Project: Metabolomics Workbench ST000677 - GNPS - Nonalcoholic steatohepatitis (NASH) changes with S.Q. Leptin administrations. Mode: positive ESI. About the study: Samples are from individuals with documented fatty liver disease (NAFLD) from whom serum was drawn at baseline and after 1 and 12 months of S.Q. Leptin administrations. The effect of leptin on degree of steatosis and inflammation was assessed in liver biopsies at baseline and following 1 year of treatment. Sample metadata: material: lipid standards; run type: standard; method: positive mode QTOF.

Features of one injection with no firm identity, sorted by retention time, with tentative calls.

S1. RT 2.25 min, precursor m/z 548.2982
"548.3004","305" (C33H42NO6+ precursor);
"531.2732","999" (C33H39O6+ (loss of NH3));
"411.1788","72" (C24H27O6+);
"397.2043","78";
"307.1189","26";
"263.1292","68" (C15H19O4+);
"133.0643","32";
"119.0847","207" (C9H11+)
Identity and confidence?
Ion C33H42NO6+, likely [M+NH4]+ of C33H38O6; structure open.

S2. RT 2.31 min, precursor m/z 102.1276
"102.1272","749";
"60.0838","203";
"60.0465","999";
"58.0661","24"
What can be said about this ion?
Tentative composition C6H16N+.

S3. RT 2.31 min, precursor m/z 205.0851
"205.0882","103";
"159.1119","24";
"149.0226","999" (C8H5O3+ (loss of C4H8));
"145.0027","23";
"121.0289","107" (C7H5O2+ (loss of C5H8O));
"118.0829","34";
"101.0226","36";
"93.0294","26";
"65.0410","25"
What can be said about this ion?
Likely Monobutyl phthalate, CCCCOC(=O)c1ccccc1C(=O)O or a close isomer (C12H14O4, [M+H-H2O]+).
Structure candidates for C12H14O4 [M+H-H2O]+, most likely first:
- Monobutyl phthalate, CCCCOC(=O)c1ccccc1C(=O)O (0.41)
- not listed (0.59)

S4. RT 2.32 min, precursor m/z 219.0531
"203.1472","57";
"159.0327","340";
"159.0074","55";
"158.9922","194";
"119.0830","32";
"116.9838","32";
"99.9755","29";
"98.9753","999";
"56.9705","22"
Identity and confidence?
Losses from the precursor: C2H4O2 to 159.0327. Tentative formulas, best first: C8H12ClN2O3+ 0.14.

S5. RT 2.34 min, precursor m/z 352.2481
"352.2495","617" (C20H34NO4+ precursor);
"335.2922","91";
"335.1776","22";
"310.2124","29";
"307.9903","21";
"279.0986","95";
"254.1552","26";
"88.1185","34";
"74.0978","999" (C4H12N+);
"59.0644","22"
Which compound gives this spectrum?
The ion is C20H34NO4+. This scan alone may not settle the call.

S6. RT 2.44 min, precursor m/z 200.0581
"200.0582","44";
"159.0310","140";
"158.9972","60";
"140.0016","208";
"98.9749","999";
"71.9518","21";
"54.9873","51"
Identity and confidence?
Probably not a sample metabolite as such: calcium adduct ion, CaC7H14NO3+.

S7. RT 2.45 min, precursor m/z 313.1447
"313.1426","608" (C19H21O4+ precursor);
"296.1890","26";
"295.1936","35";
"239.0741","28";
"205.0843","330" (C12H13O3+);
"149.0229","999" (C8H5O3+);
"91.0549","805" (C7H7+);
"59.0596","22"
Identity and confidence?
Likely Benzyl butyl phthalate, CCCCOC(=O)c1ccccc1C(=O)OCc1ccccc1 or a close isomer (C19H20O4, [M+H]+).
Structure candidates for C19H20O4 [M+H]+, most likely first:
- Benzyl butyl phthalate, CCCCOC(=O)c1ccccc1C(=O)OCc1ccccc1 (0.45)
- not listed (0.55)

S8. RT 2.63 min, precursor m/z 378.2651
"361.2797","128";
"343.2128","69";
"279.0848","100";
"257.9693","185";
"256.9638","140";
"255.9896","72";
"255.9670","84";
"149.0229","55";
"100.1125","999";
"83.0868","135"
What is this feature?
By mass alone: 100.1125 C6H14N+, 83.0868 C6H11+. Tentative formulas, best first: C22H36NO4+ 0.21.

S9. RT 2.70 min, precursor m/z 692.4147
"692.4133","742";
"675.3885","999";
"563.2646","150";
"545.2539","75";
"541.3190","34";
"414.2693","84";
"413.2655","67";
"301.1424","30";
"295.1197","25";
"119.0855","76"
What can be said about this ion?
Tentative composition C40H60NaO8+. The selected precursor is its M+1 isotope peak.

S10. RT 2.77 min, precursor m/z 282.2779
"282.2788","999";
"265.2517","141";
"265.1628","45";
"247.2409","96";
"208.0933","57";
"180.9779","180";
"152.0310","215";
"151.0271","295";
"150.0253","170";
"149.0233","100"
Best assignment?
The ion is C18H36NO+. This scan alone may not settle the call.

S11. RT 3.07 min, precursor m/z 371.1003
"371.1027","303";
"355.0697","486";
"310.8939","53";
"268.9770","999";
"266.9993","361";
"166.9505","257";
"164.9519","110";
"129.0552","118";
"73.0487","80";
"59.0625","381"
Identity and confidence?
Likely siloxane background ion.

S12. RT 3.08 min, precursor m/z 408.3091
"408.3093","616" (C24H42NO4+ precursor);
"406.2917","74";
"391.2854","676" (C24H39O4+ (loss of NH3));
"362.3026","81" (C23H40NO2+ (loss of CH2O2));
"279.1585","117" (C16H23O4+);
"266.1742","127" (C15H24NO3+);
"250.1768","372";
"221.1731","244" (C11H25O4+);
"167.0343","145" (C8H7O4+);
"149.0231","999" (C8H5O3+)
What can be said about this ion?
Ion C24H42NO4+, likely [M+NH4]+ of C24H38O4; structure open. Likely class: Benzene and substituted derivatives.
Structure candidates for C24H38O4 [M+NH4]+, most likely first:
- Bis(2-ethylhexyl) terephthalate, CCCCC(CC)COC(=O)c1ccc(C(=O)OCC(CC)CCCC)cc1 (0.30)
- bis(2-ethylhexyl) benzene-1,3-dicarboxylate, CCCCC(CC)COC(=O)c1cccc(C(=O)OCC(CC)CCCC)c1 (0.09)
- dioctyl benzene-1,4-dicarboxylate, CCCCCCCCOC(=O)c1ccc(C(=O)OCCCCCCCC)cc1 (0.06)
- bis(6-methylheptyl) benzene-1,3-dicarboxylate, CC(C)CCCCCOC(=O)c1cccc(C(=O)OCCCCCC(C)C)c1 (0.04)
- dioctyl benzene-1,3-dicarboxylate, CCCCCCCCOC(=O)c1cccc(C(=O)OCCCCCCCC)c1 (0.04)
- not listed (0.47)

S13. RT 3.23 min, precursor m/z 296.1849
"279.1597","189" (C16H23O4+ (loss of NH3));
"205.0857","190";
"149.0231","999" (C8H5O3+);
"121.0288","29"
What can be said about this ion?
Likely Dibutyl phthalate, CCCCOC(=O)c1ccccc1C(=O)OCCCC or a close isomer (C16H22O4, [M+NH4]+).
Structure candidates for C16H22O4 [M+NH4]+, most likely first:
- Dibutyl phthalate, CCCCOC(=O)c1ccccc1C(=O)OCCCC (0.45)
- Diisobutyl phthalate, CC(C)COC(=O)c1ccccc1C(=O)OCC(C)C (0.03)
- not listed (0.52)

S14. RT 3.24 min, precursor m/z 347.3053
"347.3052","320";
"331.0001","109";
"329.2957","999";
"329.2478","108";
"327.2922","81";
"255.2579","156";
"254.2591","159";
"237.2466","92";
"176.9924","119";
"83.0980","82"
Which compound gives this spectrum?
Tentative composition C20H41O4+. The selected precursor is its M+2 isotope peak.

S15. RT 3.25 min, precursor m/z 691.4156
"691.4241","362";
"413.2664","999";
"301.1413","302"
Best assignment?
Tentative composition C40H60NaO8+. This scan alone may not settle the call.

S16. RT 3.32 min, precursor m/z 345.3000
"345.2981","346" (C20H41O4+ precursor);
"329.0061","52";
"328.0816","338";
"327.2893","999" (C20H39O3+ (loss of H2O));
"285.1666","217";
"271.2628","92" (C17H35O2+ (loss of C3H6O2));
"262.9783","70";
"253.2514","255" (C17H33O+ (loss of C3H8O3));
"71.0866","53" (C5H11+);
"57.0728","54"
What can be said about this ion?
Tentatively the lipid MG 17:0 (C20H40O4, [M+H]+).

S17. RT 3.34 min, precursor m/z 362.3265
"362.3272","159" (C20H44NO4+ precursor);
"345.2997","657" (C20H41O4+ (loss of NH3));
"327.2893","999" (C20H39O3+ (loss of H2O + NH3));
"302.1452","26";
"271.2628","58" (C17H35O2+ (loss of C3H9NO2));
"253.2519","225" (C17H33O+);
"95.0857","28";
"85.1016","21";
"71.0867","29";
"57.0729","29"
What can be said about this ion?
Probably MG 17:0, C20H40O4, as [M+NH4]+.

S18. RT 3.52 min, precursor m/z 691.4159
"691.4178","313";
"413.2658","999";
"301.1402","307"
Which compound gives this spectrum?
The ion is C40H60NaO8+. This scan alone may not settle the call.

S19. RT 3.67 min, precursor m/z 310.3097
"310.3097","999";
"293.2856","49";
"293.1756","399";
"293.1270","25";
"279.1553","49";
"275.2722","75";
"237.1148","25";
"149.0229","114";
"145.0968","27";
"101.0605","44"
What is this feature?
Tentative composition C20H40NO+. This scan alone may not settle the call.

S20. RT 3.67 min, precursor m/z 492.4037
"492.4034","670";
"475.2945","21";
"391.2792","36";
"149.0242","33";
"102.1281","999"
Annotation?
Tentative composition C30H54NO4+.

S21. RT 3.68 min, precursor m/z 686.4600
"686.4642","94" (C40H64NO8+ precursor);
"408.3113","45" (C24H42NO4+);
"391.2846","999" (C24H39O4+);
"279.1593","346" (C16H23O4+);
"261.1498","37";
"205.0846","80" (C12H13O3+);
"167.0338","71" (C8H7O4+);
"149.0229","301" (C8H5O3+);
"113.1314","23"
What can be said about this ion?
Tentative composition C40H64NO8+. This ion alone may not settle the call.

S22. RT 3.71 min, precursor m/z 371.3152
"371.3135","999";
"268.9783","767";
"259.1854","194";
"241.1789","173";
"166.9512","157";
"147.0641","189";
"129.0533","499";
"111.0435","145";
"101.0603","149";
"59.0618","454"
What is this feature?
The ion is C22H43O4+. This scan alone may not settle the call.

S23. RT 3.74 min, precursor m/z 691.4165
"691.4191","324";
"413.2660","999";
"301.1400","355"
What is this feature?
Tentative composition C40H60NaO8+. This scan alone may not settle the call.

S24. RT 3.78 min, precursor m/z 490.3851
"490.3889","999" (C30H52NO4+ precursor);
"473.2748","16";
"455.3478","24" (C30H47O3+ (loss of H2O + NH3));
"455.2257","15";
"391.2839","36" (C24H39O4+ (loss of C6H13N));
"318.1050","22";
"317.1123","28";
"256.9712","15";
"100.1124","488" (C6H14N+);
"83.0854","28" (C6H11+)
Identity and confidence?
Ion C30H52NO4+, likely [M+H]+ of C30H51NO4; structure open.

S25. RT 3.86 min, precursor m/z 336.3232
"336.3262","999" (C22H42NO+ precursor);
"319.2980","483" (C22H39O+ (loss of NH3));
"319.1864","35";
"319.0706","34";
"301.2893","129" (C22H37+ (loss of H2O + NH3));
"295.1988","30";
"238.2110","37";
"216.9503","40";
"123.1201","30";
"95.0852","44" (C7H11+)
Which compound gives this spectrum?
The ion is C22H42NO+. This scan alone may not settle the call.

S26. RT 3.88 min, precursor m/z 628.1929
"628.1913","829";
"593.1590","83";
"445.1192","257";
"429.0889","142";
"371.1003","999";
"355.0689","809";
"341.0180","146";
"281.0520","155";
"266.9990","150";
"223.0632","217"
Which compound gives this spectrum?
Not annotated.

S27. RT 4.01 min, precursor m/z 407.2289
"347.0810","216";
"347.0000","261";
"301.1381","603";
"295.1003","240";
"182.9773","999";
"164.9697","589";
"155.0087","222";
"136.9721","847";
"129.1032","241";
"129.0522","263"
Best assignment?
By mass alone: 129.1032 C6H13N2O+.

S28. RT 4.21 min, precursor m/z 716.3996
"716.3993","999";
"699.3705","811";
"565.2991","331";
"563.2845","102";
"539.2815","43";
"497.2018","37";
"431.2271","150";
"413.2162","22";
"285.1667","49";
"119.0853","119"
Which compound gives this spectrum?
Losses from the precursor: NH3 to 699.3705. By mass alone: 119.0853 C9H11+. Tentative formulas, best first: C39H58NO11+ 0.46; C34H58N3O13+ 0.10; C37H59NNaO11+ 0.08.

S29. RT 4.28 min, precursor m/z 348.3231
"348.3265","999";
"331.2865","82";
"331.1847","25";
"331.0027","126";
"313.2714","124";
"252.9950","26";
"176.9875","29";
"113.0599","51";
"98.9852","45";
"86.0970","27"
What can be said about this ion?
Tentative composition C23H42NO+.

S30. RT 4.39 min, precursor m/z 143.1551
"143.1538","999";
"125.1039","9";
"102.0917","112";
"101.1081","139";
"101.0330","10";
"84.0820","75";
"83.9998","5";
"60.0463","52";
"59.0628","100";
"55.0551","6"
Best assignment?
Ion C8H19N2+, likely [M+H]+ of C8H18N2; structure open.

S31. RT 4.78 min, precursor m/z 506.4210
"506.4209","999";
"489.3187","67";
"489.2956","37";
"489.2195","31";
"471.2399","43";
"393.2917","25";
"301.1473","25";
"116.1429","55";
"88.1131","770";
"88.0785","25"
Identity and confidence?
By mass alone: 116.1429 C7H18N+, 88.1131 C5H14N+. Tentative formulas, best first: C31H56NO4+ 0.14.

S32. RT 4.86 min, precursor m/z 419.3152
"419.3150","999" (C26H43O4+ precursor);
"293.1734","104" (C17H25O4+);
"275.1628","199" (C17H23O3+);
"167.0338","39" (C8H7O4+);
"149.0232","622" (C8H5O3+);
"127.1479","116" (C9H19+);
"85.1015","92" (C6H13+);
"71.0866","112" (C5H11+);
"57.0720","40"
Identity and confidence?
Likely Diisononyl phthalate, CC(C)CCCCCCOC(=O)c1ccccc1C(=O)OCCCCCCC(C)C or a close isomer (C26H42O4, [M+H]+). Likely class: Benzene and substituted derivatives.
Structure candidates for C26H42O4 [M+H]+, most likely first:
- Diisononyl phthalate, CC(C)CCCCCCOC(=O)c1ccccc1C(=O)OCCCCCCC(C)C (0.76)
- Bis(3,5,5-trimethylhexyl) phthalate, CC(CCOC(=O)c1ccccc1C(=O)OCCC(C)CC(C)(C)C)CC(C)(C)C (0.08)
- not listed (0.16)

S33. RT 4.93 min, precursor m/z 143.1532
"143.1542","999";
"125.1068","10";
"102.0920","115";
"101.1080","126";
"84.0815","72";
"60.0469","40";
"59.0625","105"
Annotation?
Ion C8H19N2+, likely [M+H]+ of C8H18N2; structure open.

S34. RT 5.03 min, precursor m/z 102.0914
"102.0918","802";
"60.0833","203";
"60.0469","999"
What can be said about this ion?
Tentative composition C5H12NO+.
